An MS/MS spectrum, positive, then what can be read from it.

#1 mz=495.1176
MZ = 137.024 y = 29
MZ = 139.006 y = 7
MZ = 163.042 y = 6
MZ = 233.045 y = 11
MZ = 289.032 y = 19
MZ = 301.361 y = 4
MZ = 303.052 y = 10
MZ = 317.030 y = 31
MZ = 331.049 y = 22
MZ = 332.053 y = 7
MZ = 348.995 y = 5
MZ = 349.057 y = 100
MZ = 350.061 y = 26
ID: Best ion formula, uncertain: C22H23O13+. Confidence 0.57. RT 120 s.
Fragment ions: 137.024 C7H5O3+; 233.045 C12H9O5+; 289.032 C14H9O7+; 303.052 C15H11O7+ loss of C7H12O6; 317.030 C15H9O8+ loss of C7H14O5; 331.049 C9H15O13+ loss of C13H8; 349.057 C16H13O9+ loss of C6H10O4

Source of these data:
Acquired on: Maxis II HD Bruker q-TOF
This injection: material: (E)-3-(3-hydroxy-4-methoxyphenyl)prop-2-enoic acid; run type: standard
Title: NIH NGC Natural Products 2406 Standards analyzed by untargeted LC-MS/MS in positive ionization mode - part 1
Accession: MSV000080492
